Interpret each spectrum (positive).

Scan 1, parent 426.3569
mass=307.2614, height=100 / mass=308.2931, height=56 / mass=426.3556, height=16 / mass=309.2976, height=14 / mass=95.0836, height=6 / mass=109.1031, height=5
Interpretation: Ion formula probably C25H48NO4+. tR 474 s.
Assigned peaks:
- 95.0836 = C7H11+
- 307.2614 = C20H35O2+
- 308.2931 = C20H38NO+
- 426.3556 = C25H48NO4+ precursor

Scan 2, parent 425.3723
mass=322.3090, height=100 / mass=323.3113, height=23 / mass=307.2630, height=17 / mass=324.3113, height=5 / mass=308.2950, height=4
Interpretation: [M+H]+ of C25H48N2O3; probably CCCCCCCCC=CCCCCCCCC(=O)NCCC[N+](C)(C)CC(=O)O or a near isomer. tR 479 s.
Possible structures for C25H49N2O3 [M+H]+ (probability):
- CCCCCCCCC=CCCCCCCCC(=O)NCCC[N+](C)(C)CC(=O)O: 0.70
- other: 0.30
Assigned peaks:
- 307.2630 = C20H35O2+
- 308.2950 = C20H38NO+
- 322.3090 = C21H40NO+

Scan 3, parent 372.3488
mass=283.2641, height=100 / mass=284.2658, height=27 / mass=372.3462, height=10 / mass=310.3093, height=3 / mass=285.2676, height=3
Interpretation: Tentatively 2-hexadecanoyloxyethyl-(2-hydroxyethyl)-dimethylazanium, CCCCCCCCCCCCCCCC(=O)OCC[N+](C)(C)CCO or a related isomer (C22H46NO3, [M]+). tR 497 s.
Possible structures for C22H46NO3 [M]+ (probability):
- 2-hexadecanoyloxyethyl-(2-hydroxyethyl)-dimethylazanium, CCCCCCCCCCCCCCCC(=O)OCC[N+](C)(C)CCO: 0.63
- other: 0.37
Assigned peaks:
- 283.2641 = C18H35O2+ (C4H11NO lost)
- 372.3462 = C22H46NO3+ precursor

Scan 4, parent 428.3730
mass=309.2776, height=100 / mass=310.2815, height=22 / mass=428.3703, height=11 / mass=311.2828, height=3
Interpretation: Tentatively CCCCCCCCC=CCCCCCCCC(=O)OCC[N+](C)(CCO)CCO or a related isomer (C25H50NO4, [M]+). tR 498 s.
Possible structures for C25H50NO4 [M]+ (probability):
- CCCCCCCCC=CCCCCCCCC(=O)OCC[N+](C)(CCO)CCO: 0.59
- other: 0.41
Assigned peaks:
- 309.2776 = C20H37O2+
- 428.3703 = C25H50NO4+ precursor

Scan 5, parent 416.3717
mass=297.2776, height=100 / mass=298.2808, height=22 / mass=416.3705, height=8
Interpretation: Ion formula probably C24H50NO4+. tR 506 s.
Possible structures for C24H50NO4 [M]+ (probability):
- CCCCCCCCCCCCCCCCC(=O)OCC[N+](C)(CCO)CCO (in silico): 0.11
- other: 0.89
Assigned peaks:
- 297.2776 = C19H37O2+
- 416.3705 = C24H50NO4+ precursor

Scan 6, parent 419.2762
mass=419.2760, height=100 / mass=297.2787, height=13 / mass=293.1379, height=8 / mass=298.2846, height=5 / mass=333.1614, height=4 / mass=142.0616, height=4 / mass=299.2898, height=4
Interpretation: Ion formula probably C23H40NaO5+. This ion alone may not settle the call. tR 510 s.
Assigned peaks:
- 293.1379 = C14H22NaO5+
- 297.2787 = C19H37O2+
- 419.2760 = C23H40NaO5+ precursor

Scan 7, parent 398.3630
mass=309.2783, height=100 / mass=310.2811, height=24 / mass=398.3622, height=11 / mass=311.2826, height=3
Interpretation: Tentatively CCCCCCCCC=CCCCCCCCC(=O)OCC[N+](C)(C)CCO or a related isomer (C24H48NO3, [M]+). tR 511 s.
Possible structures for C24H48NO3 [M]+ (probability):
- CCCCCCCCC=CCCCCCCCC(=O)OCC[N+](C)(C)CCO: 0.58
- other: 0.42
Assigned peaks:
- 309.2783 = C20H37O2+ (C4H11NO lost)
- 398.3622 = C24H48NO3+ precursor

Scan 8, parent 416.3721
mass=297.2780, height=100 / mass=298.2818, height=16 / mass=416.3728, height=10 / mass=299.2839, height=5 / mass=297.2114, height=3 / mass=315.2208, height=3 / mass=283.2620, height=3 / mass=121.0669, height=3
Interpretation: Ion formula probably C24H50NO4+. tR 511 s.
Possible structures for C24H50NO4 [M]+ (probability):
- CCCCCCCCCCCCCCCCC(=O)OCC[N+](C)(CCO)CCO (in silico): 0.11
- other: 0.89
Assigned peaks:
- 297.2780 = C19H37O2+
- 416.3728 = C24H50NO4+ precursor

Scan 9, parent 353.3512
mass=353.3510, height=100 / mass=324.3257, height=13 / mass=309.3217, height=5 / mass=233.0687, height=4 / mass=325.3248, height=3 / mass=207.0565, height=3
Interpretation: Composition C22H45N2O+; not identified further. This scan alone may not settle the call. tR 514 s.
Assigned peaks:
- 324.3257 = C21H42NO+ (CH3N lost)
- 325.3248 = C20H41N2O+ (C2H4 lost)
- 353.3510 = C22H45N2O+ precursor

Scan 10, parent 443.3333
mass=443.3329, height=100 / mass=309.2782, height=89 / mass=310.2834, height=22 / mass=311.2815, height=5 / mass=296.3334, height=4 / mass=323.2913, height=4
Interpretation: Ion formula probably C23H48NaO6+. This ion alone may not settle the call. tR 528 s.

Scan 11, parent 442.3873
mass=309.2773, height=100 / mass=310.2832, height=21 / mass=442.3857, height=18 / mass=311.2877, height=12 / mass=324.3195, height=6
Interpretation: Ion formula probably C26H52NO4+. This scan alone may not settle the call. tR 530 s.
Assigned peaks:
- 309.2773 = C20H37O2+
- 442.3857 = C26H52NO4+ precursor

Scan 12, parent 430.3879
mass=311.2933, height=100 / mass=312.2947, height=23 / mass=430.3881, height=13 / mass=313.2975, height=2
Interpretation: Tentatively bis(2-hydroxyethyl)-methyl-(2-octadecanoyloxyethyl)azanium, CCCCCCCCCCCCCCCCCC(=O)OCC[N+](C)(CCO)CCO or a related isomer (C25H52NO4, [M]+). tR 531 s.
Possible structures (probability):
- bis(2-hydroxyethyl)-methyl-(2-octadecanoyloxyethyl)azanium, CCCCCCCCCCCCCCCCCC(=O)OCC[N+](C)(CCO)CCO as [M]+: 0.62
- 2-(2-prop-2-enoxyethoxy)ethyl octadecanoate, C=CCOCCOCCOC(=O)CCCCCCCCCCCCCCCCC as [M+NH4]+: 0.04
- 2-[2-[2-(methylamino)ethoxy]ethoxy]ethyl octadecanoate, CCCCCCCCCCCCCCCCCC(=O)OCCOCCOCCNC as [M+H]+: 0.03
- other: 0.31
Assigned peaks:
- 311.2933 = C20H39O2+
- 430.3881 = C25H52NO4+ precursor

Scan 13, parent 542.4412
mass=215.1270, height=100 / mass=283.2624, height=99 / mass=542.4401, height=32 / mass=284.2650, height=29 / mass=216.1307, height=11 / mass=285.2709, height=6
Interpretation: Ion formula probably C31H60NO6+. tR 534 s.
Possible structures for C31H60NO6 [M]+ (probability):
- CCCCCCCCCCCCCCCC(=O)OCC[N+](C)(C)CCOC(=O)CCCCCCCC(=O)O (in silico): 0.15
- other: 0.85
Assigned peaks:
- 215.1270 = C11H19O4+
- 283.2624 = C18H35O2+
- 542.4401 = C31H60NO6+ precursor

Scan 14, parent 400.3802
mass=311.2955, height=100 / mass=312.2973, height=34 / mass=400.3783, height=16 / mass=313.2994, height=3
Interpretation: Tentatively 2-hydroxyethyl-dimethyl-(2-octadecanoyloxyethyl)azanium, CCCCCCCCCCCCCCCCCC(=O)OCC[N+](C)(C)CCO or a related isomer (C24H50NO3, [M]+). tR 545 s.
Possible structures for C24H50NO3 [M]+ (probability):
- 2-hydroxyethyl-dimethyl-(2-octadecanoyloxyethyl)azanium, CCCCCCCCCCCCCCCCCC(=O)OCC[N+](C)(C)CCO: 0.59
- other: 0.41
Assigned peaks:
- 311.2955 = C20H39O2+ (C4H11NO lost)
- 400.3783 = C24H50NO3+ precursor

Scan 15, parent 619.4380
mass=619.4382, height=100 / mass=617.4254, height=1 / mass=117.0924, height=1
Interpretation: Composition C31H64NaO10+; not identified further. This ion alone may not settle the call. tR 545 s.

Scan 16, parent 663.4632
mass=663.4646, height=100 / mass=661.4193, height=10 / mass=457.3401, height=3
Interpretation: Ion formula probably C33H68NaO11+. This ion alone may not settle the call. tR 545 s.

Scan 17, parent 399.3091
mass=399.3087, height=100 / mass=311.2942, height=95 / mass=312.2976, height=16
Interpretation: Tentatively 2-[2-[2-(2-tridecan-7-yloxyethoxy)ethoxy]ethoxy]ethanol, CCCCCCC(CCCCCC)OCCOCCOCCOCCO or a related isomer (C21H44O5, [M+Na]+). This ion alone may not settle the call. tR 554 s.
Assigned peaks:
- 311.2942 = C20H39O2+ (CH5NaO3 lost)
- 399.3087 = C21H44NaO5+ precursor

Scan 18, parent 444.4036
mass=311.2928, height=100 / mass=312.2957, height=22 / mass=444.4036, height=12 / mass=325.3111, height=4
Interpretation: Ion formula probably C26H54NO4+. tR 563 s.
Possible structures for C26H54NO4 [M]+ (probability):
- CCCCCCCCCCCCCCCCCC(=O)OCC[N+](C)(C)CCOCCO (in silico): 0.11
- other: 0.89
Assigned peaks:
- 311.2928 = C20H39O2+
- 325.3111 = C21H41O2+
- 444.4036 = C26H54NO4+ precursor

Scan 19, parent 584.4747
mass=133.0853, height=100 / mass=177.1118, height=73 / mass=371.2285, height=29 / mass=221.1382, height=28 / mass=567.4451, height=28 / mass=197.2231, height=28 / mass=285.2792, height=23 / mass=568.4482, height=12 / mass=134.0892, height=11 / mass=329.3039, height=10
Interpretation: Tentatively CCCCCCCCCCCCCCOCCOCCOCCOCCOCCOCCOCCOCCO or a related isomer (C30H62O9, [M+NH4]+). Likely class: Organooxygen compounds. tR 574 s.
Possible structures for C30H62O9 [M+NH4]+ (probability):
- CCCCCCCCCCCCCCOCCOCCOCCOCCOCCOCCOCCOCCO: 0.52
- other: 0.48
Assigned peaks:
- 133.0853 = C6H13O3+
- 177.1118 = C8H17O4+
- 221.1382 = C10H21O5+
- 285.2792 = C18H37O2+
- 371.2285 = C16H35O9+
- 567.4451 = C30H63O9+ (NH3 lost)

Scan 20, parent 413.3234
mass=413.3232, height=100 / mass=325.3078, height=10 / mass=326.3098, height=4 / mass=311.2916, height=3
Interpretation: Ion C22H46NaO5+, likely [M+Na]+ of C22H46O5; structure open. This ion alone may not settle the call. tR 578 s.
Assigned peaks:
- 311.2916 = C20H39O2+
- 325.3078 = C21H41O2+ (CH5NaO3 lost)
- 413.3232 = C22H46NaO5+ precursor

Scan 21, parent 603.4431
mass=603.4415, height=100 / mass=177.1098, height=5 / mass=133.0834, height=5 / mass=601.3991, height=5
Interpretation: Ion formula probably C31H64NaO9+. This scan alone may not settle the call. tR 599 s.

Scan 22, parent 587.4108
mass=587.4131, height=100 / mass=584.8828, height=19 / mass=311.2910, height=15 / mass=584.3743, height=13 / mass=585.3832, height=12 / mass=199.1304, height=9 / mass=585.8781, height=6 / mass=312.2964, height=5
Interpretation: Composition C30H60NaO9+; not identified further. This ion alone may not settle the call. tR 602 s.

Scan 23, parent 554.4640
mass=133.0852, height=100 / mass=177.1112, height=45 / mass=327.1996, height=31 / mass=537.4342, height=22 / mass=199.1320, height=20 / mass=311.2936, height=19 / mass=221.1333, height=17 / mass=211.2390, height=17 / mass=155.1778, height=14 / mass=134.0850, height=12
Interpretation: Tentatively CCCCCCCCCCCCCCCOCCOCCOCCOCCOCCOCCOCCO or a related isomer (C29H60O8, [M+NH4]+). tR 604 s.
Possible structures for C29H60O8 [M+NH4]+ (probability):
- CCCCCCCCCCCCCCCOCCOCCOCCOCCOCCOCCOCCO: 0.53
- other: 0.47
Assigned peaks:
- 155.1778 = C11H23+
- 199.1320 = C11H19O3+
- 327.1996 = C14H31O8+
- 537.4342 = C29H61O8+ (NH3 lost)

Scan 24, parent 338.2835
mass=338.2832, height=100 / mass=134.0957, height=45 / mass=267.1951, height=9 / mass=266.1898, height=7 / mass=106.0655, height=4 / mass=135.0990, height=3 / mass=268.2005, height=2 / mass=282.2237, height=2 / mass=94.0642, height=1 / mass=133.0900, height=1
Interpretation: [M+H]+ of C24H35N, probably CC(C)(C)CC(C)(C)c1ccc(Nc2ccc(C(C)(C)C)cc2)cc1. tR 661 s.
Possible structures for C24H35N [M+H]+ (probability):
- CC(C)(C)CC(C)(C)c1ccc(Nc2ccc(C(C)(C)C)cc2)cc1: 0.75
- other: 0.25
Assigned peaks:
- 106.0655 = C7H8N+
- 134.0957 = C9H12N+
- 266.1898 = C19H24N+ from *C(C)(C)c1ccc(Nc2ccc(C(C)(C)C)cc2)cc1
- 338.2832 = C24H36N+ precursor

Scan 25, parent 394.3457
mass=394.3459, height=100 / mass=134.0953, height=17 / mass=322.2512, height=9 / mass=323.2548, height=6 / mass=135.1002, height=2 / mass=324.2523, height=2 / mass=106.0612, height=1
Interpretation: [M+H]+ of C28H43N, probably DODPA, CC(C)(C)CC(C)(C)c1ccc(Nc2ccc(C(C)(C)CC(C)(C)C)cc2)cc1. tR 719 s.
Possible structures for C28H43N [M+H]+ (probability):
- DODPA, CC(C)(C)CC(C)(C)c1ccc(Nc2ccc(C(C)(C)CC(C)(C)C)cc2)cc1: 0.70
- CCCCCC(C)(C)c1ccc(Nc2ccc(C(C)(C)CCCCC)cc2)cc1: 0.12
- CCC(C)(C)C(C)(C)c1ccc(Nc2ccc(C(C)(C)C(C)(C)CC)cc2)cc1: 0.04
- other: 0.14
Assigned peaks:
- 134.0953 = C9H12N+
- 322.2512 = C23H32N+ from *C(C)(C)c1ccc(Nc2ccc(C(C)(C)CC(C)(C)C)cc2)cc1
- 394.3459 = C28H44N+ precursor

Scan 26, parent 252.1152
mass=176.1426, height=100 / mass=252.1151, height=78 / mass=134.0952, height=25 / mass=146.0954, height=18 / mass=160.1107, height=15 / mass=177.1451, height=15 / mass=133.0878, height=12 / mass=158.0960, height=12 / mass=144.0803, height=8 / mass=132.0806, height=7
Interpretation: Candidate ion formulas, none certain: C14H19ClNO+ 0.29; C12H18N3OS+ 0.14. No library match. tR 853 s.

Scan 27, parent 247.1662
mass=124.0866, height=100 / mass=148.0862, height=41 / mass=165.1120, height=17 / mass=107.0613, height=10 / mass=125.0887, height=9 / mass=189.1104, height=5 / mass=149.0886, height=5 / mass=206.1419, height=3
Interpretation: Ion formula probably C12H19N6+. tR 854 s.
Assigned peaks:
- 107.0613 = C6H7N2+
- 124.0866 = C6H10N3+
- 148.0862 = C8H10N3+ (C4H9N3 lost)
- 165.1120 = C8H13N4+ (C4H6N2 lost)

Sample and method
Species named by the depositors: Homo sapiens
Instrument: maXis
Sample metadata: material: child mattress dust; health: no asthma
Project: Mattress Dust
